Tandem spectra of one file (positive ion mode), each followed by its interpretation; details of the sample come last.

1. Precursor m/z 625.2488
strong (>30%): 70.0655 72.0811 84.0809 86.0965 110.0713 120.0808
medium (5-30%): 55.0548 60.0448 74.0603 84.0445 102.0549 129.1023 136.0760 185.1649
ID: By mass alone: 136.0760 C8H10NO+, 129.1023 C6H13N2O+, 120.0808 C8H10N+, 110.0713 C5H8N3+, 102.0549 C4H8NO2+, 86.0965 C5H12N+, 84.0809 C5H10N+, 84.0445 C4H6NO+, 74.0603 C3H8NO+, 72.0811 C4H10N+, 70.0655 C4H8N+, 60.0448 C2H6NO+, 55.0548 C4H7+. RT 269 s.

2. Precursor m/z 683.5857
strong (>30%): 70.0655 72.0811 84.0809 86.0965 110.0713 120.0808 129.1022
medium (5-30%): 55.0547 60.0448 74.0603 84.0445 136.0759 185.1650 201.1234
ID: By mass alone: 136.0759 C8H10NO+, 129.1022 C6H13N2O+, 120.0808 C8H10N+, 110.0713 C5H8N3+, 86.0965 C5H12N+, 84.0809 C5H10N+, 84.0445 C4H6NO+, 74.0603 C3H8NO+, 72.0811 C4H10N+, 70.0655 C4H8N+, 60.0448 C2H6NO+, 55.0547 C4H7+. RT 262 s.

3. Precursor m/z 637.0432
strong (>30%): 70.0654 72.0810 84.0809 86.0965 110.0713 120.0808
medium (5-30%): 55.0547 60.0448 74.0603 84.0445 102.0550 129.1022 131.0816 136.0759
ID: By mass alone: 136.0759 C8H10NO+, 131.0816 C5H11N2O2+, 129.1022 C6H13N2O+, 120.0808 C8H10N+, 110.0713 C5H8N3+, 102.0550 C4H8NO2+, 86.0965 C5H12N+, 84.0809 C5H10N+, 84.0445 C4H6NO+, 74.0603 C3H8NO+, 72.0810 C4H10N+, 70.0654 C4H8N+, 60.0448 C2H6NO+, 55.0547 C4H7+. RT 262 s.

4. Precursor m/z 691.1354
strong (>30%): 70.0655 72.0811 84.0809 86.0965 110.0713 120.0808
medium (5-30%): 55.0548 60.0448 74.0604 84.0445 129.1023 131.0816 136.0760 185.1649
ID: By mass alone: 136.0760 C8H10NO+, 131.0816 C5H11N2O2+, 129.1023 C6H13N2O+, 120.0808 C8H10N+, 110.0713 C5H8N3+, 86.0965 C5H12N+, 84.0809 C5H10N+, 84.0445 C4H6NO+, 74.0604 C3H8NO+, 72.0811 C4H10N+, 70.0655 C4H8N+, 60.0448 C2H6NO+, 55.0548 C4H7+. RT 272 s.

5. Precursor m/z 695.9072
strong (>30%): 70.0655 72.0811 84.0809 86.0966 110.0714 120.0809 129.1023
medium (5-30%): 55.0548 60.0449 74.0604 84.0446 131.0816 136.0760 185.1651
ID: By mass alone: 136.0760 C8H10NO+, 131.0816 C5H11N2O2+, 129.1023 C6H13N2O+, 120.0809 C8H10N+, 110.0714 C5H8N3+, 86.0966 C5H12N+, 84.0809 C5H10N+, 84.0446 C4H6NO+, 74.0604 C3H8NO+, 72.0811 C4H10N+, 70.0655 C4H8N+, 60.0449 C2H6NO+, 55.0548 C4H7+. RT 267 s.

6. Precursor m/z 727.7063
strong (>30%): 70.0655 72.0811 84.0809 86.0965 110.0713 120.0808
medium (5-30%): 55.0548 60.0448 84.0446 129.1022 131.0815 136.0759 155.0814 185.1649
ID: By mass alone: 155.0814 C7H11N2O2+, 136.0759 C8H10NO+, 131.0815 C5H11N2O2+, 129.1022 C6H13N2O+, 120.0808 C8H10N+, 110.0713 C5H8N3+, 86.0965 C5H12N+, 84.0809 C5H10N+, 84.0446 C4H6NO+, 72.0811 C4H10N+, 70.0655 C4H8N+, 60.0448 C2H6NO+, 55.0548 C4H7+. RT 272 s.

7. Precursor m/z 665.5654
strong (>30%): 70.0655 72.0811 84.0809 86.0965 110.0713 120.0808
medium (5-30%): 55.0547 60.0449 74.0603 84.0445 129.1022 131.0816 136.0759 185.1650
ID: By mass alone: 136.0759 C8H10NO+, 131.0816 C5H11N2O2+, 129.1022 C6H13N2O+, 120.0808 C8H10N+, 110.0713 C5H8N3+, 86.0965 C5H12N+, 84.0809 C5H10N+, 84.0445 C4H6NO+, 74.0603 C3H8NO+, 72.0811 C4H10N+, 70.0655 C4H8N+, 60.0449 C2H6NO+, 55.0547 C4H7+. RT 264 s.

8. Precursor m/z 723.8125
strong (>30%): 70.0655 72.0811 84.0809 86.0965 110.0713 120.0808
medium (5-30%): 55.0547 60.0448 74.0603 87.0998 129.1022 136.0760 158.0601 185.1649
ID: By mass alone: 136.0760 C8H10NO+, 129.1022 C6H13N2O+, 120.0808 C8H10N+, 110.0713 C5H8N3+, 86.0965 C5H12N+, 84.0809 C5H10N+, 74.0603 C3H8NO+, 72.0811 C4H10N+, 70.0655 C4H8N+, 60.0448 C2H6NO+, 55.0547 C4H7+. RT 272 s.

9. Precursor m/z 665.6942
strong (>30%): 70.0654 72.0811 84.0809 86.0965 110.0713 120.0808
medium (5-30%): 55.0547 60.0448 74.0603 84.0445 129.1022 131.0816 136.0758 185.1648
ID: By mass alone: 136.0758 C8H10NO+, 131.0816 C5H11N2O2+, 129.1022 C6H13N2O+, 120.0808 C8H10N+, 110.0713 C5H8N3+, 86.0965 C5H12N+, 84.0809 C5H10N+, 84.0445 C4H6NO+, 74.0603 C3H8NO+, 72.0811 C4H10N+, 70.0654 C4H8N+, 60.0448 C2H6NO+, 55.0547 C4H7+. RT 262 s.

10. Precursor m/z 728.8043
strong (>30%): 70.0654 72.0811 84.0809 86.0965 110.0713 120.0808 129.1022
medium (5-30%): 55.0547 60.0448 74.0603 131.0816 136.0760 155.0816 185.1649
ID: By mass alone: 155.0816 C7H11N2O2+, 136.0760 C8H10NO+, 131.0816 C5H11N2O2+, 129.1022 C6H13N2O+, 120.0808 C8H10N+, 110.0713 C5H8N3+, 86.0965 C5H12N+, 84.0809 C5H10N+, 74.0603 C3H8NO+, 72.0811 C4H10N+, 70.0654 C4H8N+, 60.0448 C2H6NO+, 55.0547 C4H7+. RT 263 s.

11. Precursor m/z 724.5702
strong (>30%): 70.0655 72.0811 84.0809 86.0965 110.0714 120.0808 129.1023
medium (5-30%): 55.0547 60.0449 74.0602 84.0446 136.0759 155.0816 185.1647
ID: Candidate ion formulas, none certain: C37H78N3O10+ (score 0.13, explains 97%). By mass alone: 155.0816 C7H11N2O2+, 136.0759 C8H10NO+, 129.1023 C6H13N2O+, 120.0808 C8H10N+, 110.0714 C5H8N3+, 86.0965 C5H12N+, 84.0809 C5H10N+, 84.0446 C4H6NO+, 74.0602 C3H8NO+, 72.0811 C4H10N+, 70.0655 C4H8N+, 60.0449 C2H6NO+, 55.0547 C4H7+. RT 266 s.

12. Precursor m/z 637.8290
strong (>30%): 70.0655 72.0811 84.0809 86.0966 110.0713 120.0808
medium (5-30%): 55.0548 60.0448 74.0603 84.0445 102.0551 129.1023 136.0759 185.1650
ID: By mass alone: 136.0759 C8H10NO+, 129.1023 C6H13N2O+, 120.0808 C8H10N+, 110.0713 C5H8N3+, 102.0551 C4H8NO2+, 86.0966 C5H12N+, 84.0809 C5H10N+, 84.0445 C4H6NO+, 74.0603 C3H8NO+, 72.0811 C4H10N+, 70.0655 C4H8N+, 60.0448 C2H6NO+, 55.0548 C4H7+. RT 265 s.

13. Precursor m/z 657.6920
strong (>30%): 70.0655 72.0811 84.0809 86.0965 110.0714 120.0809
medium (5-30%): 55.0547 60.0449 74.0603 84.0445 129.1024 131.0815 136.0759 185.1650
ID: By mass alone: 136.0759 C8H10NO+, 131.0815 C5H11N2O2+, 129.1024 C6H13N2O+, 120.0809 C8H10N+, 110.0714 C5H8N3+, 86.0965 C5H12N+, 84.0809 C5H10N+, 84.0445 C4H6NO+, 74.0603 C3H8NO+, 72.0811 C4H10N+, 70.0655 C4H8N+, 60.0449 C2H6NO+, 55.0547 C4H7+. RT 273 s.

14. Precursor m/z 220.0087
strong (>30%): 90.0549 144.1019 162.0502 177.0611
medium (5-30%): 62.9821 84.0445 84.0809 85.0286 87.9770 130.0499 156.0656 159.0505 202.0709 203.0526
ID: Unassigned. RT 20 s.

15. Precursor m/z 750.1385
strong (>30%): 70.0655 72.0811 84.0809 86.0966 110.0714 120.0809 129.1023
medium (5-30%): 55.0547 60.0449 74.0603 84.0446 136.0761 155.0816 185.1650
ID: By mass alone: 155.0816 C7H11N2O2+, 136.0761 C8H10NO+, 129.1023 C6H13N2O+, 120.0809 C8H10N+, 110.0714 C5H8N3+, 86.0966 C5H12N+, 84.0809 C5H10N+, 84.0446 C4H6NO+, 74.0603 C3H8NO+, 72.0811 C4H10N+, 70.0655 C4H8N+, 60.0449 C2H6NO+, 55.0547 C4H7+. RT 267 s.

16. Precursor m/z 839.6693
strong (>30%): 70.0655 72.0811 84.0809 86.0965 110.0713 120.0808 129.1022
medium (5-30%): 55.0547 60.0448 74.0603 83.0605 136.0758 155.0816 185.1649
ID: By mass alone: 155.0816 C7H11N2O2+, 136.0758 C8H10NO+, 129.1022 C6H13N2O+, 120.0808 C8H10N+, 110.0713 C5H8N3+, 86.0965 C5H12N+, 84.0809 C5H10N+, 83.0605 C4H7N2+, 74.0603 C3H8NO+, 72.0811 C4H10N+, 70.0655 C4H8N+, 60.0448 C2H6NO+, 55.0547 C4H7+. RT 261 s.

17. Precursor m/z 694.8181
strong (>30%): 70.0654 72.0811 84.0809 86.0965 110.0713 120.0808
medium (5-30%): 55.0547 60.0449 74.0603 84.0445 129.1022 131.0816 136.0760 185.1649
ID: By mass alone: 136.0760 C8H10NO+, 131.0816 C5H11N2O2+, 129.1022 C6H13N2O+, 120.0808 C8H10N+, 110.0713 C5H8N3+, 86.0965 C5H12N+, 84.0809 C5H10N+, 84.0445 C4H6NO+, 74.0603 C3H8NO+, 72.0811 C4H10N+, 70.0654 C4H8N+, 60.0449 C2H6NO+, 55.0547 C4H7+. RT 261 s.

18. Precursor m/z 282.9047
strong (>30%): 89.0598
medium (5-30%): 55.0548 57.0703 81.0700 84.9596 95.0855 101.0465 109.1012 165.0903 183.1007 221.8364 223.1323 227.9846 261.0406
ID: By mass alone: 81.0700 C6H9+, 57.0703 C4H9+, 55.0548 C4H7+. RT 195 s.

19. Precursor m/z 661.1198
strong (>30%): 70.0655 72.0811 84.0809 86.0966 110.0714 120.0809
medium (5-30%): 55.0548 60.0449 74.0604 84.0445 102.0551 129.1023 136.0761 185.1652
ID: By mass alone: 136.0761 C8H10NO+, 129.1023 C6H13N2O+, 120.0809 C8H10N+, 110.0714 C5H8N3+, 102.0551 C4H8NO2+, 86.0966 C5H12N+, 84.0809 C5H10N+, 84.0445 C4H6NO+, 74.0604 C3H8NO+, 72.0811 C4H10N+, 70.0655 C4H8N+, 60.0449 C2H6NO+, 55.0548 C4H7+. RT 273 s.

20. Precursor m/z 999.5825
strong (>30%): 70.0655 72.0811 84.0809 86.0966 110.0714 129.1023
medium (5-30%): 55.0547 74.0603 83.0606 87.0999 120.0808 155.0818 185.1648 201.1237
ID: By mass alone: 155.0818 C7H11N2O2+, 129.1023 C6H13N2O+, 120.0808 C8H10N+, 110.0714 C5H8N3+, 86.0966 C5H12N+, 84.0809 C5H10N+, 83.0606 C4H7N2+, 74.0603 C3H8NO+, 72.0811 C4H10N+, 70.0655 C4H8N+, 55.0547 C4H7+. RT 270 s.

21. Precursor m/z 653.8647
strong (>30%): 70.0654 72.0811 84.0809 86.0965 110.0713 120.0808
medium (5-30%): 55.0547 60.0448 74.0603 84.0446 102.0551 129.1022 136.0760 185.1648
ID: By mass alone: 136.0760 C8H10NO+, 129.1022 C6H13N2O+, 120.0808 C8H10N+, 110.0713 C5H8N3+, 102.0551 C4H8NO2+, 86.0965 C5H12N+, 84.0809 C5H10N+, 84.0446 C4H6NO+, 74.0603 C3H8NO+, 72.0811 C4H10N+, 70.0654 C4H8N+, 60.0448 C2H6NO+, 55.0547 C4H7+. RT 262 s.

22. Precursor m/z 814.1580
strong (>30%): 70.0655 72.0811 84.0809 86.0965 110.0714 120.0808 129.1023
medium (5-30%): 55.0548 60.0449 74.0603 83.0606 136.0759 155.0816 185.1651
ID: By mass alone: 155.0816 C7H11N2O2+, 136.0759 C8H10NO+, 129.1023 C6H13N2O+, 120.0808 C8H10N+, 110.0714 C5H8N3+, 86.0965 C5H12N+, 84.0809 C5H10N+, 83.0606 C4H7N2+, 74.0603 C3H8NO+, 72.0811 C4H10N+, 70.0655 C4H8N+, 60.0449 C2H6NO+, 55.0548 C4H7+. RT 266 s.

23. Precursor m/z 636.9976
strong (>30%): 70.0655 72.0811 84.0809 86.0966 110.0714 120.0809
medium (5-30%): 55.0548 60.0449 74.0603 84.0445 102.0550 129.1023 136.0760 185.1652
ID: By mass alone: 136.0760 C8H10NO+, 129.1023 C6H13N2O+, 120.0809 C8H10N+, 110.0714 C5H8N3+, 102.0550 C4H8NO2+, 86.0966 C5H12N+, 84.0809 C5H10N+, 84.0445 C4H6NO+, 74.0603 C3H8NO+, 72.0811 C4H10N+, 70.0655 C4H8N+, 60.0449 C2H6NO+, 55.0548 C4H7+. RT 264 s.

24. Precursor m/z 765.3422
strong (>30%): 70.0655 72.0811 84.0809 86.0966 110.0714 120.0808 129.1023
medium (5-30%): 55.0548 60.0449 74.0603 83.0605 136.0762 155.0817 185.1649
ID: By mass alone: 155.0817 C7H11N2O2+, 136.0762 C8H10NO+, 129.1023 C6H13N2O+, 120.0808 C8H10N+, 110.0714 C5H8N3+, 86.0966 C5H12N+, 84.0809 C5H10N+, 83.0605 C4H7N2+, 74.0603 C3H8NO+, 72.0811 C4H10N+, 70.0655 C4H8N+, 60.0449 C2H6NO+, 55.0548 C4H7+. RT 265 s.

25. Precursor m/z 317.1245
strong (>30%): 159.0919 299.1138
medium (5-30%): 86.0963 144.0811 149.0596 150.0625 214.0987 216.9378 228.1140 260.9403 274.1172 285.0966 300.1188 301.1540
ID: Ion C15H17N4O4+, likely [M+H]+ of C15H16N4O4; structure open. Likely class: Pteridines and derivatives. (p = 0.83). RT 179 s.
Assigned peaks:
  m/z 299.1138 C15H15N4O3+
  m/z 228.1140 C13H14N3O+
  m/z 159.0919 C10H11N2+
  m/z 149.0596 C9H9O2+
  m/z 144.0811 C10H10N+
  m/z 86.0963 C5H12N+

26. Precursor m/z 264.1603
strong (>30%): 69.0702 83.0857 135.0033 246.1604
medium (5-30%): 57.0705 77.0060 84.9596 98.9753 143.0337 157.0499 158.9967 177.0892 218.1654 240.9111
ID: By mass alone: 83.0857 C6H11+, 69.0702 C5H9+, 57.0705 C4H9+. RT 208 s.

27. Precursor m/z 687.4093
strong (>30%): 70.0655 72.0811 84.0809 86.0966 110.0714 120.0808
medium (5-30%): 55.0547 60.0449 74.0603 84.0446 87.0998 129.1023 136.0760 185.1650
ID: By mass alone: 136.0760 C8H10NO+, 129.1023 C6H13N2O+, 120.0808 C8H10N+, 110.0714 C5H8N3+, 86.0966 C5H12N+, 84.0809 C5H10N+, 84.0446 C4H6NO+, 74.0603 C3H8NO+, 72.0811 C4H10N+, 70.0655 C4H8N+, 60.0449 C2H6NO+, 55.0547 C4H7+. RT 268 s.

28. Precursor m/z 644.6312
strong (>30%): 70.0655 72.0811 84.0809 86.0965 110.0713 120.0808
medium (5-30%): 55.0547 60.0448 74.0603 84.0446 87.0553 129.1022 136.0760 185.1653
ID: By mass alone: 136.0760 C8H10NO+, 129.1022 C6H13N2O+, 120.0808 C8H10N+, 110.0713 C5H8N3+, 87.0553 C3H7N2O+, 86.0965 C5H12N+, 84.0809 C5H10N+, 84.0446 C4H6NO+, 74.0603 C3H8NO+, 72.0811 C4H10N+, 70.0655 C4H8N+, 60.0448 C2H6NO+, 55.0547 C4H7+. RT 261 s.

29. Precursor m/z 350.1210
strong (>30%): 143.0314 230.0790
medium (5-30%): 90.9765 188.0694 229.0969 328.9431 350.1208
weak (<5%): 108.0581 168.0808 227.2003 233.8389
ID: Tentative composition C15H21NNaO7+. This scan alone may not settle the call. (p = 0.81). RT 44 s.
Ranked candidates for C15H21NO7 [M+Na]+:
  CC(=O)Oc1ccccc1CNC(C=O)C(O)C(O)C(O)CO: 0.09
  O=CC(NCC(=O)OCc1ccccc1)C(O)C(O)C(O)CO: 0.05
  none of these: 0.86
Assigned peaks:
  m/z 350.1208 C15H21NNaO7+ precursor
  m/z 230.0790 C11H13NNaO3+
  m/z 168.0808 C12H10N+
  m/z 143.0314 C4H8NaO4+
